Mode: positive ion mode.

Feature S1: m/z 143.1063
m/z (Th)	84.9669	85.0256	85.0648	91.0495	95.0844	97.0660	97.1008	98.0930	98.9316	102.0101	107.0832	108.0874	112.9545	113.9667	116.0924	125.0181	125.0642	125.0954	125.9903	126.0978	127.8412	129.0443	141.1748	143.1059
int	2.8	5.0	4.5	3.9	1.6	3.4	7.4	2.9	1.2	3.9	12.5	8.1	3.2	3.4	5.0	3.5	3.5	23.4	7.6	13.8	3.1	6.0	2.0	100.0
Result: Losses from the precursor: H2O to 125.0954, CH2O2 to 97.1008. Low-mass fragments fit 97.1008 C7H13+. Formula: undetermined. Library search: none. Elutes at 88 s.

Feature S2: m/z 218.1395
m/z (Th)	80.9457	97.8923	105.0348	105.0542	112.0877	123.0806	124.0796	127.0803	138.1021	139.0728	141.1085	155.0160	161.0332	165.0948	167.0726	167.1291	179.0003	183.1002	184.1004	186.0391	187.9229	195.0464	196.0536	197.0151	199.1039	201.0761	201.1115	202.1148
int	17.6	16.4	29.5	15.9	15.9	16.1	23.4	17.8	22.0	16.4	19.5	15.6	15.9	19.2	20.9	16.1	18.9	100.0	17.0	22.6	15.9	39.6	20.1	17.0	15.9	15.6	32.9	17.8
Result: Ion formula C10H20NO4+; adduct and structure open. A better scan would help confirm this. Some main peaks are unassigned, so the spectrum may be mixed. Elutes at 107 s.

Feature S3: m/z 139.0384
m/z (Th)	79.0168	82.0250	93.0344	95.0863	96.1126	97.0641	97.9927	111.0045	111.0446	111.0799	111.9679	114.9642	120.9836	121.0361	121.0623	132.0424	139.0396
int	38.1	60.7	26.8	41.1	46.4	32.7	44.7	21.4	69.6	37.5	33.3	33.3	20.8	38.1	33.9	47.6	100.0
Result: Tentative composition C7H7O3+. A better scan would help confirm this. Some main peaks are unassigned, so the spectrum may be mixed. Elutes at 74 s.

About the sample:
Source: Homo sapiens
Mass spectrometer: maXis
Preparation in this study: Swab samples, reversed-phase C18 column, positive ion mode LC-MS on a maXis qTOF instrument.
Material: skin swab, chest
Method: C18 column, positive mode, maXis
Project: Surferbiome Morocco
Tags: surferbiome, americangut
MassIVE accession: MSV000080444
